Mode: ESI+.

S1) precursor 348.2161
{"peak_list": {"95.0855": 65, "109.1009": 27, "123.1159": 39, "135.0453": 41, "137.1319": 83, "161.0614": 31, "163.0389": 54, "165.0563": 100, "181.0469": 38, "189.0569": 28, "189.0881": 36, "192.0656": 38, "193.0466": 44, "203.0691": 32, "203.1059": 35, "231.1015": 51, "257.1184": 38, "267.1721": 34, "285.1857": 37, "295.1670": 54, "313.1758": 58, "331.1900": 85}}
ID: Mass differences fit NH3 to 331.1900. Low-mass fragments fit 137.1319 C10H17+, 123.1159 C9H15+, 109.1009 C8H13+, 95.0855 C7H11+. Retention time: 6.1 min.

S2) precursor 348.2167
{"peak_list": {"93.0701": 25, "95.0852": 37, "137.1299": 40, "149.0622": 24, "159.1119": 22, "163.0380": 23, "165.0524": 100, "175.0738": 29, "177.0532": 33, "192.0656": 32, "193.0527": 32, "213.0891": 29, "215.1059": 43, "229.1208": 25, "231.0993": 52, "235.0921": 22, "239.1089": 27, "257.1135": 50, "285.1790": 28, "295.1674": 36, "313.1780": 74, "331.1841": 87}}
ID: Ion formula probably C20H30NO4+. This scan alone may not settle the call. Retention time: 6.1 min.

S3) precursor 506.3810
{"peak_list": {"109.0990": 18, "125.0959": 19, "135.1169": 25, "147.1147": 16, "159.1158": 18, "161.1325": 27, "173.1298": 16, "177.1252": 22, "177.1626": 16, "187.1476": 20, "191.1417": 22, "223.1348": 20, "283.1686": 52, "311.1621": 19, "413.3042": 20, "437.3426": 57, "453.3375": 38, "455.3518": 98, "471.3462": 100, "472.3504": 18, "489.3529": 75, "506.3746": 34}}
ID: Ion formula C30H52NO5+; adduct and structure open. This scan alone may not settle the call. Retention time: 6.1 min.

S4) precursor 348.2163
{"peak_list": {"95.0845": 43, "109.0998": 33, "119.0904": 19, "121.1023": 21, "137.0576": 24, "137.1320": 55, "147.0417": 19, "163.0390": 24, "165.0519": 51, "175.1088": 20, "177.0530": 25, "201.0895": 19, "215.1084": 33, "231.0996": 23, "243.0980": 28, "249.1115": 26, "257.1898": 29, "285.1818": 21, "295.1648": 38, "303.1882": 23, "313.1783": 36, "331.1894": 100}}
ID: Ion formula probably C20H30NO4+. Retention time: 6.1 min.

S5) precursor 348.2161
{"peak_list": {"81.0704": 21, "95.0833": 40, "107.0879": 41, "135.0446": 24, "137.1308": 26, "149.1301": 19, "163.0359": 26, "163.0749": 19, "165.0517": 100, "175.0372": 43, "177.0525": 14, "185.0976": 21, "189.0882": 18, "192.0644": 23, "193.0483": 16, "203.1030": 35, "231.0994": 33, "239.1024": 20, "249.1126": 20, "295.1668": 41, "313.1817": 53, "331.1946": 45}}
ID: Ion formula probably C20H30NO4+. This scan alone may not settle the call. Retention time: 6.1 min.

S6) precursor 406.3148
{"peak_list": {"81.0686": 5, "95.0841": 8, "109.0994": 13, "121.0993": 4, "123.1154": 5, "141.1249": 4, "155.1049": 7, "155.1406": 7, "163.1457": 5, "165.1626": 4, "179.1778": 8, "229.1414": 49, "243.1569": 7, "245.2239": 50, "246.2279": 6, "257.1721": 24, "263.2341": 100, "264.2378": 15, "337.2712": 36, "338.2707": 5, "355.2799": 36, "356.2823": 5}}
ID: Candidate ion formulas, none certain: C21H44NO6+ (score 0.37, explains 49%). Low-mass fragments fit 123.1154 C9H15+, 95.0841 C7H11+, 81.0686 C6H9+. Retention time: 6.2 min.

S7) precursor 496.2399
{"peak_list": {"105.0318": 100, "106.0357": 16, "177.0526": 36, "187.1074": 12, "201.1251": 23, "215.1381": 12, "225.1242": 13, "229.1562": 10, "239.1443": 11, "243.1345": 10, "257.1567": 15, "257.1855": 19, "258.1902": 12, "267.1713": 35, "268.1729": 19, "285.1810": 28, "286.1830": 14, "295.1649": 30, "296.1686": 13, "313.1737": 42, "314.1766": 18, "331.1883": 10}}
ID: Not annotated. Retention time: 6.2 min.

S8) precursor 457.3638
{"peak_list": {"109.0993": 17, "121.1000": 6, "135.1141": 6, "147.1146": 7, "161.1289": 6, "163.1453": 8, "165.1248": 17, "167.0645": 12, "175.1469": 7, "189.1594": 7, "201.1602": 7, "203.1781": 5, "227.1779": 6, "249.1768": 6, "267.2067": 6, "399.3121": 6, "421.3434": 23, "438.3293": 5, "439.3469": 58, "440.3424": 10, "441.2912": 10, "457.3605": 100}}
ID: Mass differences fit 2 H2O to 421.3434. Retention time: 6.2 min.

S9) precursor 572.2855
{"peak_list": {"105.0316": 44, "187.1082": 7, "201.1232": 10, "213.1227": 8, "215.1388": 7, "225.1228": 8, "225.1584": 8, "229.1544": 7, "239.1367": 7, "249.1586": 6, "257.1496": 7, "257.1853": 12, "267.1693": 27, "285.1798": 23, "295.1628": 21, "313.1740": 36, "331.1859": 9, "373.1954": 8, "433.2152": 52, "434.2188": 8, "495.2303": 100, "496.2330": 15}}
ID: Ion formula probably C31H42NO9+. This scan alone may not settle the call. Much of the strong signal is not assigned to this ion. Retention time: 6.2 min.

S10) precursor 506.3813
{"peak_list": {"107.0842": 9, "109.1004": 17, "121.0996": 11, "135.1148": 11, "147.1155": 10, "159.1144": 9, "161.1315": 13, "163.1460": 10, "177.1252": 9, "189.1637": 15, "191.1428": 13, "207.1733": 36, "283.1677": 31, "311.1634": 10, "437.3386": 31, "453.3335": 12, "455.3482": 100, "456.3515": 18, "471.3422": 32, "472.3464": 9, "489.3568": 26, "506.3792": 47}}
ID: Likely formula C30H48O5 ([M+NH4]+, ion C30H52NO5+). Retention time: 6.2 min.

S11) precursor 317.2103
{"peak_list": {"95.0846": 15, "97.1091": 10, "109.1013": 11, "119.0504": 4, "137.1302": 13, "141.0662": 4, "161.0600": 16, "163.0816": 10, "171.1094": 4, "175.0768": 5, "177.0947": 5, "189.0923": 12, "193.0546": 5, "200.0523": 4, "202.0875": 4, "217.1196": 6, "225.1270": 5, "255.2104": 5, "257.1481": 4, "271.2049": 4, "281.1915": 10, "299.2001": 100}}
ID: Ion formula C20H29O3+; adduct and structure open. This scan alone may not settle the call. Retention time: 6.3 min.

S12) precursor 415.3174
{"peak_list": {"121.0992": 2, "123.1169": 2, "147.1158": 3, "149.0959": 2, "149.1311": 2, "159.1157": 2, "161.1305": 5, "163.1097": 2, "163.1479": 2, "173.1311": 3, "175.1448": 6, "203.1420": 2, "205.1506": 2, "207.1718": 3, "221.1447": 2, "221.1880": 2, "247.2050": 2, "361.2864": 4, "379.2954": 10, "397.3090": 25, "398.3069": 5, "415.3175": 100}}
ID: Likely formula C27H42O3 ([M+H]+, ion C27H43O3+). Retention time: 6.3 min.
Assigned peaks: 123.1169 C9H15+ | 147.1158 C11H15+ | 149.0959 C10H13O+ | 159.1157 C12H15+ | 161.1305 C12H17+ | 163.1097 C11H15O+ | 163.1479 C12H19+ | 173.1311 C13H17+ | 203.1420 C14H19O+ | 221.1880 C15H25O+ | 247.2050 C17H27O+ | 361.2864 C27H37+ (loss of 3 H2O) | 379.2954 C27H39O+ (loss of 2 H2O) | 397.3090 C27H41O2+ (loss of H2O) | 415.3175 C27H43O3+ precursor

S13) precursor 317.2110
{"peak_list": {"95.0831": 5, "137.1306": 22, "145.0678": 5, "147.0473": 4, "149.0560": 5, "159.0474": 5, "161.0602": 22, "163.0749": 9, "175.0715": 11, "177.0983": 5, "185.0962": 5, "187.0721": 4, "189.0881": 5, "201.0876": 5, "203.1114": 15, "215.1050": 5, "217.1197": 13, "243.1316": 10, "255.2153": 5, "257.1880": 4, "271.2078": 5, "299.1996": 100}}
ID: Likely formula C20H28O3 ([M+H]+, ion C20H29O3+). This scan alone may not settle the call. Retention time: 6.3 min.
Assigned peaks: 137.1306 C10H17+ | 163.0749 C10H11O2+ | 215.1050 C14H15O2+ | 257.1880 C18H25O+ (loss of C2H4O2) | 299.1996 C20H27O2+ (loss of H2O)

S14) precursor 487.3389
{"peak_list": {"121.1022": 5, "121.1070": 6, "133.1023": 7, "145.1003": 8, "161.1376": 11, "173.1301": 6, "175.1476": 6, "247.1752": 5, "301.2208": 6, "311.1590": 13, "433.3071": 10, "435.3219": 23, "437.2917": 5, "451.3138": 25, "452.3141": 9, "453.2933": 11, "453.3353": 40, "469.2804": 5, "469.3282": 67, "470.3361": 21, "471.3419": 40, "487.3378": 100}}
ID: Ion formula C30H47O5+; adduct and structure open. Retention time: 6.3 min.

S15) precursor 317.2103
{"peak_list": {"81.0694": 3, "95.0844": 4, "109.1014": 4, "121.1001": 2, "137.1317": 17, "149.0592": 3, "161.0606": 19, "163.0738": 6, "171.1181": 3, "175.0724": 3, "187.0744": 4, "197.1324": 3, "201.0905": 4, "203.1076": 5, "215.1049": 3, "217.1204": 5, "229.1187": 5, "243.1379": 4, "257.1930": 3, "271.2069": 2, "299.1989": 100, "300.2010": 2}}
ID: Likely formula C20H28O3 ([M+H]+, ion C20H29O3+). Retention time: 6.3 min.
Assigned peaks: 137.1317 C10H17+ | 163.0738 C10H11O2+ | 201.0905 C13H13O2+ | 217.1204 C14H17O2+ | 299.1989 C20H27O2+ (loss of H2O)

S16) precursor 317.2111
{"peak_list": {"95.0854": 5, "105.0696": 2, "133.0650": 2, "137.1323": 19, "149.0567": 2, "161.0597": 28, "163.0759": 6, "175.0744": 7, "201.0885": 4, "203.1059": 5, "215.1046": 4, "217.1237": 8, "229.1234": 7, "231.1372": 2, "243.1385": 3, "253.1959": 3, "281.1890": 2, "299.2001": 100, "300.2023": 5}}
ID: Ion formula C20H29O3+; adduct and structure open. This scan alone may not settle the call. Retention time: 6.3 min.

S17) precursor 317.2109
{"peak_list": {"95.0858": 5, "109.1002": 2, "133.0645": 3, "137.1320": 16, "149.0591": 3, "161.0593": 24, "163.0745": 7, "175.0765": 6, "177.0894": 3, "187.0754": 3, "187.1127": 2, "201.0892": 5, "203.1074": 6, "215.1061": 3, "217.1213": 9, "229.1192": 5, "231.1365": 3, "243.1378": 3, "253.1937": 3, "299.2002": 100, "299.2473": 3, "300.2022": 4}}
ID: Ion formula C20H29O3+; adduct and structure open. This scan alone may not settle the call. Retention time: 6.4 min.

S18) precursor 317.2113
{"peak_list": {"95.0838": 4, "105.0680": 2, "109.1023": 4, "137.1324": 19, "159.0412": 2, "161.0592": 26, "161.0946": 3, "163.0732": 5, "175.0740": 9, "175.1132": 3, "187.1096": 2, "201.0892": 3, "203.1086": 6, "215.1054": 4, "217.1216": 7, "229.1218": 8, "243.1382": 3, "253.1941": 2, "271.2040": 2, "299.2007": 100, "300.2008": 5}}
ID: Likely calcium adduct ion: CaC17H34ONa+. Retention time: 6.4 min.

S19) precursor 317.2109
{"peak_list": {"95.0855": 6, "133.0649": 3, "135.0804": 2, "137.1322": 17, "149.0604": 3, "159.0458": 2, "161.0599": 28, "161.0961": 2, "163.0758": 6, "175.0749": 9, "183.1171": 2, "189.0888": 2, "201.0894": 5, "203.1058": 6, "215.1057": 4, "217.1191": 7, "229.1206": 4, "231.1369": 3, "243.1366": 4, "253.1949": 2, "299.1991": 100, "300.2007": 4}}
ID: Ion formula probably C20H29O3+. Retention time: 6.4 min.
Assigned peaks: 95.0855 C7H11+ | 137.1322 C10H17+ | 175.0749 C11H11O2+ | 201.0894 C13H13O2+ | 203.1058 C13H15O2+ | 229.1206 C15H17O2+ (loss of C5H12O) | 299.1991 C20H27O2+ (loss of H2O)

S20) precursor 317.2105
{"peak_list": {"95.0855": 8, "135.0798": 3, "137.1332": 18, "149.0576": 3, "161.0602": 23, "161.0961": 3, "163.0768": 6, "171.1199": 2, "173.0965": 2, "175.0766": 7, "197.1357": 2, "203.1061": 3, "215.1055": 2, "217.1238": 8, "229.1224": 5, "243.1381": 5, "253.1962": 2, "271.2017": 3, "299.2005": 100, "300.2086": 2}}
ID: Ion formula probably C20H29O3+. Retention time: 6.4 min.

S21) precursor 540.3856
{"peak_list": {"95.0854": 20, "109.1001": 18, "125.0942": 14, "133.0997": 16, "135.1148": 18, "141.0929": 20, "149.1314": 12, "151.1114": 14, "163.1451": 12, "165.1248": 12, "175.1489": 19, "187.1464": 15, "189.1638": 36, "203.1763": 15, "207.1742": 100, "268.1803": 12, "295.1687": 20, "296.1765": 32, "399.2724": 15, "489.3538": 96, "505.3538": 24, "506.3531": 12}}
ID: Ion formula C30H54NO7+; adduct and structure open. This scan alone may not settle the call. Retention time: 6.4 min.

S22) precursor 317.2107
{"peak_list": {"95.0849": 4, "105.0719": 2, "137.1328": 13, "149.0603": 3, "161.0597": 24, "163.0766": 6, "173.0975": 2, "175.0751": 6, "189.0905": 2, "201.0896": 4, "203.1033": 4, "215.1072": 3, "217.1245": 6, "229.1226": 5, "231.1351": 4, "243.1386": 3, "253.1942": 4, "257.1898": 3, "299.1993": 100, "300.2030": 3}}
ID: Ion formula probably C20H29O3+. Retention time: 6.4 min.
Assigned peaks: 95.0849 C7H11+ | 175.0751 C11H11O2+ | 299.1993 C20H27O2+ (loss of H2O)

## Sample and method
Species: Euphorbia abdelkuri
MS platform: maXis
Run details: extract: ethyl acetate then acetonitrile; method: LC-MS/MS reverse phase C18, ESI positive, qTOF maXis II; material: whole plant, pooled specimens; setting: botanical garden greenhouse
Data set: Metabolomic profiles of 43 Euphorbia species
Keywords: Euphorbia, LC-MS
